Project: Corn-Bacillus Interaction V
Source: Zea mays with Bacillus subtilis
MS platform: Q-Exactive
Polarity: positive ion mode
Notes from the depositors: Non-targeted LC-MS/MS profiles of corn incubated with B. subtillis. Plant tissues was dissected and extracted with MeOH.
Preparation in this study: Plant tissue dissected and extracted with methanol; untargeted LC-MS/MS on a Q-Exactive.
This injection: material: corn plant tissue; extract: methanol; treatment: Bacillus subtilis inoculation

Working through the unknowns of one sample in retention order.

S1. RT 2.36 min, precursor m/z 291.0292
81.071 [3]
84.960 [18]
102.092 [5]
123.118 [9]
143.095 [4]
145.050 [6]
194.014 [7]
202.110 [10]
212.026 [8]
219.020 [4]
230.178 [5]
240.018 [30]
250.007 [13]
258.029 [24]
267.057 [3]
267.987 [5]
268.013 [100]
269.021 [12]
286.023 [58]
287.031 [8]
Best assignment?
Reads as metal adduct ion.

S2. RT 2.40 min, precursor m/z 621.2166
232.070 [6]
271.060 [16] (C15H11O5+)
287.055 [100] (C15H11O6+)
288.058 [19]
621.214 [18] (C28H38NaO14+ (precursor))
What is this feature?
[M+Na]+ of C28H38O14; a weak lead is COc1cc(C(O)C(COC2OC(CO)C(O)C(O)C2O)Oc2c(OC)cc(C=CCO)cc2OC)cc(OC)c1O or something close to it.
Chance of each structure for C28H38O14 [M+Na]+: COc1cc(C(O)C(COC2OC(CO)C(O)C(O)C2O)Oc2c(OC)cc(C=CCO)cc2OC)cc(OC)c1O: 0.17; COc1cc(C(OC2OC(CO)C(O)C(O)C2O)C(CO)Oc2c(OC)cc(C=CCO)cc2OC)cc(OC)c1O: 0.05; COc1cc(C(O)C(COC2C(O)OC(CO)C(O)C2O)Oc2c(OC)cc(C=CCO)cc2OC)cc(OC)c1O: 0.04; something else: 0.74

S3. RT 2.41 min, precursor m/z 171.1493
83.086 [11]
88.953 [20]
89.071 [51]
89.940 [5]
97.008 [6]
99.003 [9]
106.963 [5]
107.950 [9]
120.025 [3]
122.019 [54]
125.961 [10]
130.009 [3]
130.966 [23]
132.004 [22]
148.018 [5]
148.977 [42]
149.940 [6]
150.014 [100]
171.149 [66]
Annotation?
Tentative composition C9H19N2O+. Another ion of the same compound would help confirm this. Much of the strong signal is not assigned to this ion.

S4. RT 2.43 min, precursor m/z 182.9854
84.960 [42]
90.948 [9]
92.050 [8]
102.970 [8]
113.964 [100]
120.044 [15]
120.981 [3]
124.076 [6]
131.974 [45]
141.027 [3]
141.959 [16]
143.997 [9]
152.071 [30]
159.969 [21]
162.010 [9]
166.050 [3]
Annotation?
Reads as inorganic or metal-containing ion.

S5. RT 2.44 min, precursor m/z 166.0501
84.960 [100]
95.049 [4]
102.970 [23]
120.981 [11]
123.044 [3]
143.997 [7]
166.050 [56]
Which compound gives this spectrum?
Probably not a sample metabolite as such: calcium adduct ion, CaC2H12N3O3+.

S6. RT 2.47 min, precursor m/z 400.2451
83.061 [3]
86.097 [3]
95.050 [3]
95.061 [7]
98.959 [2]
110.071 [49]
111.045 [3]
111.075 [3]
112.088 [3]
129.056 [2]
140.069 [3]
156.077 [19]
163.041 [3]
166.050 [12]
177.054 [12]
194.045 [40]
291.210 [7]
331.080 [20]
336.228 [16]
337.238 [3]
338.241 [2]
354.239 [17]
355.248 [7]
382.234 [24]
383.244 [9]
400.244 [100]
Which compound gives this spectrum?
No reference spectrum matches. No formula scored well. Losses from the precursor: H2O to 382.234, CH2O2 to 354.239, CH2O2 + H2O to 336.228. By mass alone: 111.045 C6H7O2+, 95.061 C5H7N2+, 95.050 C6H7O+, 86.097 C5H12N+, 83.061 C4H7N2+.

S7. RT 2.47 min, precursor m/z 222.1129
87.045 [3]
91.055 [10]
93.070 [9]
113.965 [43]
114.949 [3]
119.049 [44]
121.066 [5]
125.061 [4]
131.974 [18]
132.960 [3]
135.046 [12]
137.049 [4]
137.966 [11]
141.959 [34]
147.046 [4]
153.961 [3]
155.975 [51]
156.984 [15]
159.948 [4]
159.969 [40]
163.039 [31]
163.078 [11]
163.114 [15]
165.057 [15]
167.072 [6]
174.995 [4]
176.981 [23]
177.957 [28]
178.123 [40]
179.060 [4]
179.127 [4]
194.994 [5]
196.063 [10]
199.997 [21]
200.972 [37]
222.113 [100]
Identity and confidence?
Composition C12H16NO3+; not identified further. Much of the strong signal is not assigned to this ion.

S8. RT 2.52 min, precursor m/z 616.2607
93.034 [9] (C6H5O+)
106.042 [4]
121.065 [13] (C8H9O+)
125.061 [7]
140.070 [6]
149.060 [35] (C9H9O2+)
153.093 [10]
177.054 [31] (C10H9O3+)
178.060 [6]
181.086 [28] (C10H13O3+)
182.092 [3]
209.081 [100] (C11H13O4+)
210.084 [12]
331.106 [10]
Best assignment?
[M+NH4]+ of C28H38O14; a weak lead is COc1cc(C(O)C(COC2OC(CO)C(O)C(O)C2O)Oc2c(OC)cc(C=CCO)cc2OC)cc(OC)c1O or something close to it.
Chance of each structure for C28H38O14 [M+NH4]+: COc1cc(C(O)C(COC2OC(CO)C(O)C(O)C2O)Oc2c(OC)cc(C=CCO)cc2OC)cc(OC)c1O: 0.07; COc1cc(C=CCO)cc(OC)c1OC(CO)C(O)c1cc(OC)c(OC2OC(CO)C(O)C(O)C2O)c(OC)c1: 0.04; COc1cc(C(O)C(COC2C(O)OC(CO)C(O)C2O)Oc2c(OC)cc(C=CCO)cc2OC)cc(OC)c1O: 0.03; something else: 0.86

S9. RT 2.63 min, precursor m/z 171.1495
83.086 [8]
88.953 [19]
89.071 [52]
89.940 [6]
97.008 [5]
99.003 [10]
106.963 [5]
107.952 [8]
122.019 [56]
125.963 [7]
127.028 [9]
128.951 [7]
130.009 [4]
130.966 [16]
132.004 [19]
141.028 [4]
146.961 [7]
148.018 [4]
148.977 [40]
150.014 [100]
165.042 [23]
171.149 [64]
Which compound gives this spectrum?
Tentative composition C9H19N2O+. This spectrum alone may not be enough to confirm it. Much of the strong signal is not assigned to this ion.

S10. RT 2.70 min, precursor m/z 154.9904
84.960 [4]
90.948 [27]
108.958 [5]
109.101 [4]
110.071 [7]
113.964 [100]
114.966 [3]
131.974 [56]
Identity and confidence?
Reads as inorganic or metal-containing ion.

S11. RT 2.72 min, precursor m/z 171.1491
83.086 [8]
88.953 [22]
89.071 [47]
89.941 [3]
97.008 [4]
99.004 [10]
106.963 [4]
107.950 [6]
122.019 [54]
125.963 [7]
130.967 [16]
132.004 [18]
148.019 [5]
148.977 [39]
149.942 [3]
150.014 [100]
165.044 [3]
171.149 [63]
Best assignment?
Tentative composition C9H19N2O+. May be an in-source fragment. Much of the strong signal is not assigned to this ion.

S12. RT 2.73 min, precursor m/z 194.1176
81.070 [2]
95.049 [3] (C6H7O+ (C5H9NO lost))
107.049 [5] (C7H7O+ (C4H9NO lost))
109.959 [2]
110.060 [5] (C6H8NO+ (C5H8O lost))
113.964 [11]
122.060 [2] (C7H8NO+ (C4H8O lost))
131.974 [6]
135.044 [53] (C8H7O2+ (C3H9N lost))
136.048 [7]
137.048 [2]
137.096 [2]
145.029 [3]
149.962 [2]
150.055 [10] (C8H8NO2+ (C3H8 lost))
154.123 [5]
166.050 [10]
177.055 [5]
178.050 [16]
194.118 [100] (C11H16NO2+ (precursor))
Annotation?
Likely formula C11H15NO2 ([M+H]+, ion C11H16NO2+).

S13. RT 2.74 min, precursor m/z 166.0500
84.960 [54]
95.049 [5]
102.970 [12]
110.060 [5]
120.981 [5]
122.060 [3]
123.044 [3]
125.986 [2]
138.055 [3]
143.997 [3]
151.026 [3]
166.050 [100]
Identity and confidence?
Probably not a sample metabolite as such: calcium adduct ion, CaC2H12N3O3+.

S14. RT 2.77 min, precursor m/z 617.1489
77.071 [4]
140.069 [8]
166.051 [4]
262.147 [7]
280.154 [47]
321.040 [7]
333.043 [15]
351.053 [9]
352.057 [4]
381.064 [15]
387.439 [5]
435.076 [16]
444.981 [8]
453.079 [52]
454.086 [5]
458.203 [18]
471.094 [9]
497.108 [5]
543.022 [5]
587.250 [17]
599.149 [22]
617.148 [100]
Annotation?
Likely formula C27H30O15 ([M+Na]+, ion C27H30NaO15+).

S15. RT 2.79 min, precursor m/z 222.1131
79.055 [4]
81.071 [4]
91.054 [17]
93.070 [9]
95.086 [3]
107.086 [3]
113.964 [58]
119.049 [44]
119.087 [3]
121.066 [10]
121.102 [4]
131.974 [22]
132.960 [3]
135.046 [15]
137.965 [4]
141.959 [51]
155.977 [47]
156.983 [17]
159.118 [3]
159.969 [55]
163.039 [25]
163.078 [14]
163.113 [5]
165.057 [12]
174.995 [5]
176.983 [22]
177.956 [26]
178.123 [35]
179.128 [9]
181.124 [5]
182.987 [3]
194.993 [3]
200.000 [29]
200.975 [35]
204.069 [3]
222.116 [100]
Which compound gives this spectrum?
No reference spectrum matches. No formula scored well. Losses from the precursor: CO2 to 178.123, C3H9N to 163.039, C5H7NO3 to 93.070. By mass alone: 121.102 C9H13+, 107.086 C8H11+, 95.086 C7H11+, 93.070 C7H9+, 91.054 C7H7+, 81.071 C6H9+. Commonly read as 91.054 (benzyl or tropylium), though other structures fit.

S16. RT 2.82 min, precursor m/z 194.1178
95.049 [2] (C6H7O+ (C5H9NO lost))
107.049 [4] (C7H7O+ (C4H9NO lost))
110.060 [4] (C6H8NO+ (C5H8O lost))
113.964 [10]
131.974 [6]
135.044 [54] (C8H7O2+ (C3H9N lost))
136.048 [5]
137.047 [2]
149.961 [2]
150.055 [10] (C8H8NO2+ (C3H8 lost))
153.091 [5] (C9H13O2+ (C2H3N lost))
166.050 [7]
177.055 [2]
178.050 [13]
194.117 [100] (C11H16NO2+ (precursor))
What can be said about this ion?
Likely formula C11H15NO2 ([M+H]+, ion C11H16NO2+).
